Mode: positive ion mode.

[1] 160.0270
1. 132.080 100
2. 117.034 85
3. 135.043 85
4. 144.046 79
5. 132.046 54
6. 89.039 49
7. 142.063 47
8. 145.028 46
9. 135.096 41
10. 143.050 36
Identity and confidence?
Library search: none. No formula scored well. Retention time: 2.4 min.

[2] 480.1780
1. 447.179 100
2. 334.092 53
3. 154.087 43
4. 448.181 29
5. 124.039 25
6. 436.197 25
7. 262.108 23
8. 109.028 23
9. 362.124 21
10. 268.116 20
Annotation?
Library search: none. No formula scored well. Fragments with one fitting formula: 154.087 C8H12NO2+. Retention time: 2.4 min.

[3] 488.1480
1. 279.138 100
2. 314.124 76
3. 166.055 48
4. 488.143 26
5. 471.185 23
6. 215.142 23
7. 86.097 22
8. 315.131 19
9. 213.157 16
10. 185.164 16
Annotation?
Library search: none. No formula scored well. Fragments with one fitting formula: 86.097 C5H12N+. Retention time: 2.5 min.

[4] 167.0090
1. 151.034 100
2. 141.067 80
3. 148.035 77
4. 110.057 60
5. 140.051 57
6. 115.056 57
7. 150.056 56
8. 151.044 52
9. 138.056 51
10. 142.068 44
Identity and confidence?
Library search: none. No formula scored well. Retention time: 2.5 min.

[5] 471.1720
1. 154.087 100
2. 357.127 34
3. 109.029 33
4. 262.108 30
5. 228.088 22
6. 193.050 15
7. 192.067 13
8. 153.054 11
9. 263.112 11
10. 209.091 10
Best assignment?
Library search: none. No formula scored well. Fragments with one fitting formula: 154.087 C8H12NO2+, 109.029 C6H5O2+. Retention time: 2.5 min.

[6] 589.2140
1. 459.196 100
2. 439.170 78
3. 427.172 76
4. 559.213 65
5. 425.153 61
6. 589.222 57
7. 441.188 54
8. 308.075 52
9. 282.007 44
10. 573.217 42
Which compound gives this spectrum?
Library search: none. Ranked ion formulas (unconfirmed): C25H32F3N4O9+ 0.11. Retention time: 2.5 min.

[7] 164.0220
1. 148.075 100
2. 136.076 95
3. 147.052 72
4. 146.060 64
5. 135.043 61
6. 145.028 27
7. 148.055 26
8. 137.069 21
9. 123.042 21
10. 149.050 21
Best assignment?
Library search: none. No formula scored well. Retention time: 2.5 min.

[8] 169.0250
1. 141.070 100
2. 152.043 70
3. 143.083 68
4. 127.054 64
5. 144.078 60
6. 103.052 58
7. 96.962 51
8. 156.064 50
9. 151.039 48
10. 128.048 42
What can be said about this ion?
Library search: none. No formula scored well. Retention time: 2.5 min.

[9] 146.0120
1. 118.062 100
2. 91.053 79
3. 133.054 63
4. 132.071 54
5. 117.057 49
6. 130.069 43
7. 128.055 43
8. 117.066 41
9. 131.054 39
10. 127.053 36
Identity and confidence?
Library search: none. No formula scored well. Retention time: 2.5 min.

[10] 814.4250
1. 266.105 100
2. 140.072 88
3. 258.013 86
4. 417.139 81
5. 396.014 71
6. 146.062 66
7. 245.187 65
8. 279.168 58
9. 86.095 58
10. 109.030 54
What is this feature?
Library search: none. No formula scored well. Retention time: 2.6 min.

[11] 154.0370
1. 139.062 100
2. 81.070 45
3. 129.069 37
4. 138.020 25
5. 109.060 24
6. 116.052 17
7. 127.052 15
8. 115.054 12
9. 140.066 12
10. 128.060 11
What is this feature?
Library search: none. No formula scored well. Fragments with one fitting formula: 115.054 C9H7+. Retention time: 2.6 min.

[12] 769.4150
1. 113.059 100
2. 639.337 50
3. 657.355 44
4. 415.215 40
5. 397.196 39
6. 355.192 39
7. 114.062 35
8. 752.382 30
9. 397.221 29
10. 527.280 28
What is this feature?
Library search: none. No formula scored well. Retention time: 2.7 min.

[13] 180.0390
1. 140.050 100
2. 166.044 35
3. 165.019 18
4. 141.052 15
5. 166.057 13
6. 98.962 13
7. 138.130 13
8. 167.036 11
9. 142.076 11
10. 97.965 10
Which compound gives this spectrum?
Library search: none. No formula scored well. Retention time: 2.7 min.

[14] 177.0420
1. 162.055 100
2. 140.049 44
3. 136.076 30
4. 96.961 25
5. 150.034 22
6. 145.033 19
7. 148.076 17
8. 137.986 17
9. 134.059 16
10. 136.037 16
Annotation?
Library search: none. No formula scored well. Retention time: 2.8 min.

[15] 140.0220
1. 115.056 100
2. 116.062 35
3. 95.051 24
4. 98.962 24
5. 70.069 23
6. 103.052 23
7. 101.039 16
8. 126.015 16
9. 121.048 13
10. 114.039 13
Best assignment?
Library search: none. No formula scored well. Fragments with one fitting formula: 101.039 C8H5+. Retention time: 2.9 min.

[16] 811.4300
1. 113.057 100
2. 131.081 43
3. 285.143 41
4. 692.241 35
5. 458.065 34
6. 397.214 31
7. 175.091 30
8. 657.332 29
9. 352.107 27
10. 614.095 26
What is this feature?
Best ion formula, uncertain: C46H59N4O9+. Retention time: 2.9 min.

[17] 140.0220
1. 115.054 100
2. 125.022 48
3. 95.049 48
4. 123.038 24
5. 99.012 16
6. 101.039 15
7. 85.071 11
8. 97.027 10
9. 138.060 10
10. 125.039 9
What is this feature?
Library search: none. No formula scored well. Fragments with one fitting formula: 101.039 C8H5+. Retention time: 2.9 min.

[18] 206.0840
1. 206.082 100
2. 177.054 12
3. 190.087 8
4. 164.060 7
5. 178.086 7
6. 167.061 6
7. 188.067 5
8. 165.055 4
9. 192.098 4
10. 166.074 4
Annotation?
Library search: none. No formula scored well. Retention time: 3.1 min.

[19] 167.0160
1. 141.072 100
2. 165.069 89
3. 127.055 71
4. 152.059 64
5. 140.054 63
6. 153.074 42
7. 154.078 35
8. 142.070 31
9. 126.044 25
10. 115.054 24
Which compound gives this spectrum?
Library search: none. No formula scored well. Retention time: 3.1 min.

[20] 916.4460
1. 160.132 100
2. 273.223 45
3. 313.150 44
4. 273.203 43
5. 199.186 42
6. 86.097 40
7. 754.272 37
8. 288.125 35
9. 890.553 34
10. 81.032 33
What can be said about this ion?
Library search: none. No formula scored well. Fragments with one fitting formula: 86.097 C5H12N+. Retention time: 3.3 min.

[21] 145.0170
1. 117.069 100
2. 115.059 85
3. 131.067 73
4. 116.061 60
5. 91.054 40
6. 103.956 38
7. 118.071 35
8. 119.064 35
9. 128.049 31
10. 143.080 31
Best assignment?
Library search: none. No formula scored well. Retention time: 3.4 min.

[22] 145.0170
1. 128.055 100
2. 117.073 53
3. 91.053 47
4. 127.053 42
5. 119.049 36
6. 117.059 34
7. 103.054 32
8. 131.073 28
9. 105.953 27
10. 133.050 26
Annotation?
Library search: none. No formula scored well. Retention time: 3.4 min.

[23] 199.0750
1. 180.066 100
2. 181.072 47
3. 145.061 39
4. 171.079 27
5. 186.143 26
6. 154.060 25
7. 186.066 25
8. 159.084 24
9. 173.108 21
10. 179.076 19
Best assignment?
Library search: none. No formula scored well. Losses from the precursor: CO to 171.079. Retention time: 3.8 min.

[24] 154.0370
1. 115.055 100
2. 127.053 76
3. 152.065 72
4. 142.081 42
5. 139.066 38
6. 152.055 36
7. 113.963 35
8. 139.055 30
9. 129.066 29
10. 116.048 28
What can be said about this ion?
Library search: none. No formula scored well. Retention time: 3.9 min.

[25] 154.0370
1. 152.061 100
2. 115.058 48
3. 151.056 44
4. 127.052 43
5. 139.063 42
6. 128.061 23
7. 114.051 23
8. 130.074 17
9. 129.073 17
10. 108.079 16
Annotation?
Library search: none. No formula scored well. Retention time: 3.9 min.

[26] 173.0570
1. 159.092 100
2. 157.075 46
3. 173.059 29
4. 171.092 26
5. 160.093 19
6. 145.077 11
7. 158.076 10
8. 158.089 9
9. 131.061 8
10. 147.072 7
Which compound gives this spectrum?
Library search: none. No formula scored well. Fragments with one fitting formula: 131.061 C8H7N2+. Retention time: 4.2 min.

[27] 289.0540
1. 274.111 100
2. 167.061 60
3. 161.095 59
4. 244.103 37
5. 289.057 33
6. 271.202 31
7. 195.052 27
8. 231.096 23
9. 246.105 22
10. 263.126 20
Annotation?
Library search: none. No formula scored well. Retention time: 4.2 min.

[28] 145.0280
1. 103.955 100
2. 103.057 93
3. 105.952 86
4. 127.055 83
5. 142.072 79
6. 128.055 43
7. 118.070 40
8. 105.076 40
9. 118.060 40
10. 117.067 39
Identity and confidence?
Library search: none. No formula scored well. Retention time: 4.3 min.

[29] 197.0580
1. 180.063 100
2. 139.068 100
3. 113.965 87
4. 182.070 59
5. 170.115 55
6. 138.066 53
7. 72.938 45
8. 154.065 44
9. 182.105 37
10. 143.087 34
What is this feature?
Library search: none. No formula scored well. Retention time: 4.3 min.

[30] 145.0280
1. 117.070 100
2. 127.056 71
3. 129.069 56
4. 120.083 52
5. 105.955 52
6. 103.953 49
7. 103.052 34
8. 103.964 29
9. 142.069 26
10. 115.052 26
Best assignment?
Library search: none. No formula scored well. Retention time: 4.3 min.

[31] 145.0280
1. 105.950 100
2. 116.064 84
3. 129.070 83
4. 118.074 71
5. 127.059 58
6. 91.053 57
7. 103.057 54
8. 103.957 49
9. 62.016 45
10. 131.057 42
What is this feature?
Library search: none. No formula scored well. Retention time: 4.3 min.

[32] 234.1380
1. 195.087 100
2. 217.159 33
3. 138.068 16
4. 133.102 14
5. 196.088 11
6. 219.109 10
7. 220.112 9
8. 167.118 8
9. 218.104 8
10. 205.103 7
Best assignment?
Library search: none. No formula scored well. Fragments with one fitting formula: 167.118 C9H15N2O+. Retention time: 4.8 min.

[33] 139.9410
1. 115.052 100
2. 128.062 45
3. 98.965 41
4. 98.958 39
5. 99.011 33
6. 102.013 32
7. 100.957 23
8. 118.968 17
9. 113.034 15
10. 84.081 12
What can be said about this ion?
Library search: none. No formula scored well. Retention time: 4.9 min.

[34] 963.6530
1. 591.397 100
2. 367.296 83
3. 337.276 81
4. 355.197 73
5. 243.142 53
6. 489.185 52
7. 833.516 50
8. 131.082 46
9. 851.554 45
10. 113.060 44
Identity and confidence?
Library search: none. No formula scored well. Fragments with one fitting formula: 113.060 C6H9O2+. Retention time: 5.1 min.

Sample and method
Instrument: Xevo TQ MS
Sample metadata: run type: pooled QC
Project: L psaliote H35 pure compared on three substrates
